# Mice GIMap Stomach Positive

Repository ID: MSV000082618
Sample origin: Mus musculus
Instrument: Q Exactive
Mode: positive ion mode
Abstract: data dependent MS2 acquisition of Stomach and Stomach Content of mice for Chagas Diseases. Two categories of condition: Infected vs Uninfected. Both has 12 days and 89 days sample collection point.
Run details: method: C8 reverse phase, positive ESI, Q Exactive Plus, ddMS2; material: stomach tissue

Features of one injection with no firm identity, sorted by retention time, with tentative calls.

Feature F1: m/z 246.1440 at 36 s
[212.0910, 10000] [141.1017, 9667](C7H13N2O+ loss of C3H7NO3) [166.0857, 8784](C9H12NO2+ loss of CH8N2O2) [86.0961, 8438](C5H12N+ loss of C5H8N2O4) [87.0550, 7704](C3H7N2O+ loss of C7H13NO3) [229.1175, 7609](C10H17N2O4+ loss of NH3) [110.0233, 7120](C5H4NO2+ loss of C5H16N2O2) [84.0805, 6406](C5H10N+ loss of C5H10N2O4) [187.1072, 5649](C8H15N2O3+ loss of C2H5NO) [69.0697, 5149](C5H9+ loss of C5H11N3O4) [113.1069, 4949](C6H13N2+ loss of C4H7NO4) [228.1204, 4263] [200.1395, 3254](C9H18N3O2+ loss of CH2O2) [132.1015, 2624](C6H14NO2+ loss of C4H6N2O2) [72.0806, 2622](C4H10N+ loss of C6H10N2O4) [98.0233, 2152](C4H4NO2+ loss of C6H16N2O2) [143.1174, 2125](C7H15N2O+ loss of C3H5NO3) [129.1017, 2081](C6H13N2O+ loss of C4H7NO3) [85.0394, 1883](C3H5N2O+ loss of C7H15NO3) [70.0286, 1690](C3H4NO+ loss of C7H16N2O3) [156.1014, 1605](C8H14NO2+ loss of C2H6N2O2) [147.0758, 1467](C5H11N2O3+ loss of C5H9NO) [124.0388, 1459](C6H6NO2+ loss of C4H14N2O2) [183.1124, 1327](C9H15N2O2+ loss of CH5NO2) [121.0645, 1288](C8H9O+ loss of C2H11N3O3) [155.1173, 1258](C8H15N2O+ loss of C2H5NO3) [84.0441, 1141](C4H6NO+ loss of C6H14N2O3) [81.0333, 1107](C5H5O+ loss of C5H15N3O3) [211.1072, 1084](C10H15N2O3+ loss of H2O + NH3) [70.0650, 955](C4H8N+ loss of C6H12N2O4) [130.0493, 876](C5H8NO3+ loss of C5H12N2O) [169.0964, 795](C8H13N2O2+ loss of C2H7NO2) [96.0805, 764](C6H10N+ loss of C4H10N2O4) [126.0907, 689](C7H12NO+ loss of C3H8N2O3) [126.0549, 564](C6H8NO2+ loss of C4H12N2O2) [138.0908, 514](C8H12NO+ loss of C2H8N2O3)
-> Ion C10H20N3O4+, likely [M+H]+ of C10H19N3O4; structure open. Likely class: Carboxylic acids and derivatives. (p = 0.98).
Possible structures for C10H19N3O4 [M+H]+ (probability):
  Asparaginyl-Isoleucine, CCC(C)C(NC(=O)C(N)CC(N)=O)C(=O)O (18%)
  Asn-Leu, CC(C)CC(NC(=O)C(N)CC(N)=O)C(=O)O (4%)
  other (78%)

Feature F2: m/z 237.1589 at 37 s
[107.0488, 10000](C7H7O+ hydroxybenzyl) [72.0806, 8433](C4H10N+ (*CCCCN)) [220.1325, 8125](C13H18NO2+ loss of NH3) [237.1589, 7705](C13H21N2O2+ (precursor)) [149.0592, 1382](C9H9O2+ (*C(=O)CCc1ccc(O)cc1)) [120.0804, 1221](C8H10N+ loss of C5H11NO2) [177.0111, 1171] [61.0107, 934] [146.0595, 684] [136.0753, 657](C8H10NO+ loss of C5H11NO) [152.0159, 569] [192.0649, 535] [86.0961, 519](C5H12N+ loss of C8H9NO2) [121.0644, 516](C8H9O+ (*CCc1ccc(O)cc1)) [174.0546, 477] [84.0805, 466](C5H10N+ loss of C8H11NO2) [111.0437, 414](C6H7O2+ loss of C7H14N2)
-> [M+H]+ of C13H20N2O2, probably N-(4-aminobutyl)-3-(4-hydroxyphenyl)propanimidic acid, NCCCCNC(=O)CCc1ccc(O)cc1. (p = 0.73).
Possible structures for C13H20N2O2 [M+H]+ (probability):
  N-(4-aminobutyl)-3-(4-hydroxyphenyl)propanimidic acid, NCCCCNC(=O)CCc1ccc(O)cc1 (73%)
  other (27%)

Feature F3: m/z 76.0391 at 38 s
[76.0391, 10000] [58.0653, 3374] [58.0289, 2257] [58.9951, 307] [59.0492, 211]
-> Composition C2H6NO2+; not identified further.

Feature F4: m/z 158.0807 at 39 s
[70.0650, 10000](C4H8N+ pyrrolinium (proline/pyrrolidine immonium)) [112.0753, 9336](C6H10NO+ loss of CH2O2) [158.0806, 5107](C7H12NO3+ (precursor)) [112.1117, 3586] [84.0442, 3081](C4H6NO+ loss of C3H6O2) [98.0598, 2673](C5H8NO+ loss of C2H4O2) [116.0702, 2656](C5H10NO2+ loss of C2H2O) [140.0701, 2437](C7H10NO2+ loss of H2O) [84.0805, 1755](C5H10N+ loss of C2H2O3) [56.0496, 1195](C3H6N+ loss of C4H6O3) [106.9916, 908] [86.0961, 666](C5H12N+ loss of C2O3) [130.0649, 651] [102.0546, 649](C4H8NO2+ loss of C3H4O) [125.0021, 635] [97.0073, 611] [130.0859, 577](C6H12NO2+ loss of CO) [69.0333, 574](C4H5O+ loss of C3H7NO2) [69.0698, 555](C5H9+ loss of C2H3NO3) [96.0441, 482](C5H6NO+ loss of C2H6O2) [67.0541, 461](C5H7+ loss of C2H5NO3) [95.0488, 448](C6H7O+ loss of CH5NO2)
-> [M+H]+ of C7H11NO3, probably N-acetylproline, CC(=O)N1CCCC1C(=O)O. (p = 0.76).
Possible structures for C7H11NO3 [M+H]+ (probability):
  N-acetylproline, CC(=O)N1CCCC1C(=O)O (76%)
  other (24%)

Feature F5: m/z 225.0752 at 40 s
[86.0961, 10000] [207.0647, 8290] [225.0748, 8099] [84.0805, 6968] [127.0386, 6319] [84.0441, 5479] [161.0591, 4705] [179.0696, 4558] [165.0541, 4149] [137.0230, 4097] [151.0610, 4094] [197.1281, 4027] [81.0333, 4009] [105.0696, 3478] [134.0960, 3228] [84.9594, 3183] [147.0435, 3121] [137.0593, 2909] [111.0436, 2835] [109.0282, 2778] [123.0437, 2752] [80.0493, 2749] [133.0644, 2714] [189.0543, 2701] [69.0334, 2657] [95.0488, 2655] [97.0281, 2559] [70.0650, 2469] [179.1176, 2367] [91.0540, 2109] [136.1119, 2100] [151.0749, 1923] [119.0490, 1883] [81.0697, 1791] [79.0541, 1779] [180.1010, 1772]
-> Losses from the precursor: H2O to 207.0647, CH2O2 to 179.0696, C2H4O2 to 165.0541, CH2O2 + H2O to 161.0591. Fragments with one fitting formula: 151.0749 C9H11O2+, 151.0610 C6H7N4O+, 137.0593 C8H9O2+, 127.0386 C6H7O3+, 123.0437 C7H7O2+, 111.0436 C6H7O2+, 109.0282 C6H5O2+, 105.0696 C8H9+, 97.0281 C5H5O2+, 95.0488 C6H7O+, 91.0540 C7H7+, 84.0441 C4H6NO+, 81.0697 C6H9+, 81.0333 C5H5O+, 80.0493 C5H6N+, 79.0541 C6H7+, 70.0650 C4H8N+, 69.0334 C4H5O+.

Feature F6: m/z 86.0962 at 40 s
[86.0962, 10000](C5H12N+ (precursor)) [69.0698, 1486](C5H9+ loss of NH3) [69.0334, 1157] [58.0653, 371](C3H8N+ loss of C2H4) [53.0024, 299] [57.0573, 181] [68.0494, 170] [56.0495, 84](C3H6N+ loss of C2H6)
-> Ion C5H12N+, likely [M+H]+ of C5H11N; structure open. (p = 0.80).
Possible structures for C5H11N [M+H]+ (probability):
  pentan-2-imine, CCCC(C)=N (7%)
  Piperidine, C1CCNCC1 (7%)
  other (86%)

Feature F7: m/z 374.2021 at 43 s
[243.1083, 10000](C9H15N4O4+ loss of C6H13NO2) [87.0550, 8916](C3H7N2O+) [132.0763, 7690](C4H10N3O2+) [84.0441, 6978](C4H6NO+) [86.0961, 4407](C5H12N+) [98.0234, 4351](C4H4NO2+) [226.0815, 4087](C9H12N3O4+ loss of C6H16N2O2) [115.0498, 3188](C4H7N2O2+) [70.0286, 2646](C3H4NO+) [209.0551, 2612] [340.1490, 2355] [339.1650, 2290](C15H23N4O5+ loss of H2O + NH3) [136.0390, 2200](C7H6NO2+) [357.1759, 1952](C15H25N4O6+ loss of NH3) [374.2022, 1893](C15H28N5O6+ (precursor)) [242.1490, 1704](C11H20N3O3+ loss of C4H8N2O3) [83.0601, 1528](C4H7N2+) [181.0602, 1526](C8H9N2O3+ loss of C7H19N3O3) [281.1125, 1322](C13H17N2O5+ loss of C2H11N3O) [169.0603, 1316](C7H9N2O3+) [298.1389, 1313](C13H20N3O5+ loss of C2H8N2O) [294.1437, 1288](C14H20N3O4+ loss of CH8N2O2) [277.1173, 1141](C14H17N2O4+ loss of CH11N3O2) [139.0499, 1120](C6H7N2O2+) [132.1014, 1108](C6H14NO2+) [167.0444, 1013](C7H7N2O3+) [184.0713, 949](C7H10N3O3+ loss of C8H18N2O3) [69.0697, 920](C5H9+) [101.0706, 817](C4H9N2O+) [243.1323, 753] [72.0806, 712](C4H10N+) [197.1278, 657](C10H17N2O2+ loss of C5H11N3O4) [356.1917, 654](C15H26N5O5+ loss of H2O) [84.0805, 603](C5H10N+) [315.1653, 562](C13H23N4O5+ loss of C2H5NO) [125.0342, 528](C5H5N2O2+)
-> [M+H]+ of C15H27N5O6; a weak lead is Asn-Gln-Ile, CCC(C)C(NC(=O)C(CCC(N)=O)NC(=O)C(N)CC(N)=O)C(=O)O or something close to it. Likely class: Polypeptides. (p = 0.51).
Possible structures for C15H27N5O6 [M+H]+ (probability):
  Asn-Gln-Ile, CCC(C)C(NC(=O)C(CCC(N)=O)NC(=O)C(N)CC(N)=O)C(=O)O (20%)
  Asn-Gln-Leu, CC(C)CC(NC(=O)C(CCC(N)=O)NC(=O)C(N)CC(N)=O)C(=O)O (11%)
  other (69%)

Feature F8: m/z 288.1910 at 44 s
[86.0962, 10000](C5H12N+) [72.0806, 6943](C4H10N+) [185.1644, 3865](C10H21N2O+ loss of C3H5NO3) [70.0650, 3040](C4H8N+) [213.1592, 2375](C11H21N2O2+ loss of C2H5NO2) [175.1190, 937] [113.0594, 878](C6H9O2+ loss of C7H17N3O2) [189.1229, 786](C8H17N2O3+ loss of C5H9NO) [84.0806, 696](C5H10N+) [55.0544, 597](C4H7+) [114.0627, 581] [69.0698, 499](C5H9+) [81.0333, 487](C5H5O+) [247.0114, 442] [126.0546, 438](C6H8NO2+ loss of C7H18N2O2) [129.1018, 435](C6H13N2O+ loss of C7H13NO3) [84.0443, 428](C4H6NO+) [60.0558, 414]
-> [M+H]+ of C13H25N3O4; a weak lead is Ile-Val-Gly, CCC(C)C(N)C(=O)NC(C(=O)NCC(=O)O)C(C)C or something close to it. Likely class: Polypeptides. (p = 0.51).
Possible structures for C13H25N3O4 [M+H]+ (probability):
  Ile-Val-Gly, CCC(C)C(N)C(=O)NC(C(=O)NCC(=O)O)C(C)C (43%)
  Val-Ile-Gly, CCC(C)C(NC(=O)C(N)C(C)C)C(=O)NCC(=O)O (4%)
  other (53%)

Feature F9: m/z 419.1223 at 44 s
[290.0797, 10000](C10H16N3O5S+ loss of C5H7NO3) [187.0532, 7075] [84.0442, 4966](C4H6NO+) [86.0962, 4377](C5H12N+) [273.0530, 3945](C10H13N2O5S+ loss of C5H10N2O3) [144.0110, 3801](C5H6NO2S+) [162.0215, 3655](C5H8NO3S+) [116.0162, 2981](C4H6NOS+) [344.0901, 2539](C13H18N3O6S+ loss of C2H5NO2) [100.0213, 2124](C4H6NS+) [110.0056, 1978](C5H4NS+) [155.0269, 1908](C6H7N2OS+) [72.0807, 1741](C4H10N+) [156.0109, 1671](C6H6NO2S+) [76.0213, 1600](C2H6NS+) [160.0421, 1576](C6H10NO2S+) [130.0496, 1538](C5H8NO3+) [419.1208, 1470](C15H23N4O8S+ (precursor)) [70.0650, 1466](C4H8N+) [112.0391, 1326](C5H6NO2+) [74.0599, 1175](C3H8NO+) [127.0320, 1140](C5H7N2S+) [170.0267, 1099](C7H8NO2S+) [84.0806, 1089](C5H10N+) [149.0228, 1041](C8H5O3+) [114.0547, 945](C5H8NO2+) [142.0318, 889](C6H8NOS+) [112.0214, 849](C5H6NS+) [235.0922, 846](C8H15N2O6+ loss of C7H8N2O2S) [58.9951, 825](C2H3S+) [128.0163, 820](C5H6NOS+) [132.1015, 757](C6H14NO2+) [71.0853, 756](C5H11+) [126.0004, 613](C5H4NOS+) [56.0497, 607](C3H6N+) [57.0700, 560](C4H9+)
-> Ion C15H23N4O8S+, likely [M+H]+ of C15H22N4O8S; structure open. Likely class: Carboxylic acids and derivatives. (p = 0.87)

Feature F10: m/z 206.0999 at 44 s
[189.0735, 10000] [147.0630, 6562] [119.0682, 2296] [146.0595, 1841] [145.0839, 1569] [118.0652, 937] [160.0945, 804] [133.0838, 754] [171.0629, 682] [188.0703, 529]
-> Composition C11H13N2O2+; not identified further. What was isolated is the M+1 isotope of that ion.

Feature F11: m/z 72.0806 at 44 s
[72.0806, 10000](C4H10N+ (precursor)) [55.0544, 5503](C4H7+ loss of NH3) [57.0574, 1440] [56.0496, 268](C3H6N+ loss of CH4)
-> Composition C4H10N+; not identified further. (p = 1.00)

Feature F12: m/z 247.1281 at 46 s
[86.0962, 10000](C5H12N+ loss of C5H7NO5) [116.0703, 7715](C5H10NO2+ loss of C5H9NO3) [88.0390, 5757](C3H6NO2+ loss of C7H13NO3) [132.1015, 5503](C6H14NO2+ loss of C4H5NO3) [201.1228, 4692](C9H17N2O3+ loss of CH2O2) [104.0525, 4192] [56.0496, 3435](C3H6N+ loss of C7H13NO5) [70.0650, 2703](C4H8N+ loss of C6H11NO5) [141.1018, 2474](C7H13N2O+ loss of C3H6O4) [247.1302, 2200](C10H19N2O5+ (precursor)) [212.0911, 2104](C10H14NO4+ loss of H2O + NH3) [61.0107, 1694] [166.0858, 1559](C9H12NO2+ loss of CH7NO3) [187.1073, 1431](C8H15N2O3+ loss of C2H4O2) [110.0233, 1235](C5H4NO2+ loss of C5H15NO3) [113.1070, 1209](C6H13N2+ loss of C4H6O5) [72.0807, 1200](C4H10N+ loss of C6H9NO5) [229.1177, 1174](C10H17N2O4+ loss of H2O) [69.0698, 1002](C5H9+ loss of C5H10N2O5) [69.0334, 885](C4H5O+ loss of C6H14N2O4) [183.1124, 784](C9H15N2O2+ loss of CH2O2 + H2O) [85.0282, 771](C4H5O2+ loss of C6H14N2O3) [103.0387, 763](C4H7O3+ loss of C6H12N2O2) [97.0282, 734](C5H5O2+ loss of C5H14N2O3) [84.0805, 588](C5H10N+ loss of C5H9NO5) [127.0387, 582](C6H7O3+ loss of C4H12N2O2) [199.1070, 571](C9H15N2O3+ loss of CH4O2) [70.0286, 514](C3H4NO+ loss of C7H15NO4) [81.0333, 511](C5H5O+ loss of C5H14N2O4) [156.1015, 475](C8H14NO2+ loss of C2H5NO3) [98.0234, 474](C4H4NO2+ loss of C6H15NO3) [98.9752, 473] [85.0393, 431](C3H5N2O+ loss of C7H14O4)
-> [M+H]+ of C10H18N2O5; a weak lead is Asp-Ile, CCC(C)C(NC(=O)C(N)CC(=O)O)C(=O)O or something close to it. Likely class: Carboxylic acids and derivatives. (p = 0.62).
Possible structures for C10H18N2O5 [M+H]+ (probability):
  Asp-Ile, CCC(C)C(NC(=O)C(N)CC(=O)O)C(=O)O (62%)
  aspartylleucine, CC(C)CC(NC(=O)C(N)CC(=O)O)C(=O)O (11%)
  other (27%)

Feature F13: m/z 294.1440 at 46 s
[120.0804, 10000](C8H10N+ loss of C6H10N2O4) [276.1333, 6675](C14H18N3O3+ loss of H2O) [84.0442, 6440](C4H6NO+) [83.0601, 5767](C4H7N2+) [277.1176, 4187](C14H17N2O4+ loss of NH3) [166.0858, 3269](C9H12NO2+ loss of C5H8N2O2) [231.1123, 2192](C13H15N2O2+ loss of CH5NO2) [86.0961, 1594](C5H12N+) [84.0806, 1132](C5H10N+) [72.0806, 881](C4H10N+) [294.1416, 865](C14H20N3O4+ (precursor)) [101.0707, 800](C4H9N2O+ loss of C10H11NO3) [70.0650, 764](C4H8N+) [56.0497, 740](C3H6N+) [132.1015, 659](C6H14NO2+ loss of C8H6N2O2) [230.1278, 548](C13H16N3O+ loss of CH2O2 + H2O) [129.1019, 523](C6H13N2O+ loss of C8H7NO3) [186.0910, 474](C12H12NO+ loss of C2H8N2O3) [70.0286, 453](C3H4NO+)
-> [M+H]+ of C14H19N3O4; a weak lead is Gln-Phe, NC(=O)CCC(N)C(=O)NC(Cc1ccccc1)C(=O)O or something close to it. Likely class: Carboxylic acids and derivatives. (p = 0.69).
Possible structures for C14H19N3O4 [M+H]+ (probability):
  Gln-Phe, NC(=O)CCC(N)C(=O)NC(Cc1ccccc1)C(=O)O (69%)
  other (31%)

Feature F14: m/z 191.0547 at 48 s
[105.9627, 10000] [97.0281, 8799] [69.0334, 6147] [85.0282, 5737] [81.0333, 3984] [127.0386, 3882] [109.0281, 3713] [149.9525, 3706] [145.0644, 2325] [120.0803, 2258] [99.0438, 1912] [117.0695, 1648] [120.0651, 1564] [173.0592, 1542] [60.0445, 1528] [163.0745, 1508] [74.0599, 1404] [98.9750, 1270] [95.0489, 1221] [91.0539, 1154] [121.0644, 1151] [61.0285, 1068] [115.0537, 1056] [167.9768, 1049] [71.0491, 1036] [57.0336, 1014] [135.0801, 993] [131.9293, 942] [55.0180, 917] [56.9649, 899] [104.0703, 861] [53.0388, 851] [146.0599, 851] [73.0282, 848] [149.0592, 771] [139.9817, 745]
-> Losses from the precursor: CH2O2 + H2O to 127.0386. Fragments with one fitting formula: 127.0386 C6H7O3+, 121.0644 C8H9O+, 120.0803 C8H10N+, 99.0438 C5H7O2+, 97.0281 C5H5O2+, 85.0282 C4H5O2+, 81.0333 C5H5O+, 73.0282 C3H5O2+, 71.0491 C4H7O+, 69.0334 C4H5O+, 61.0285 C2H5O2+, 60.0445 C2H6NO+, 57.0336 C3H5O+, 55.0180 C3H3O+, 53.0388 C4H5+.

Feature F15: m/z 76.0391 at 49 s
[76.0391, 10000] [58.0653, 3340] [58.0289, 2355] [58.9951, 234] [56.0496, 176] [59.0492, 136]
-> Composition C2H6NO2+; not identified further.
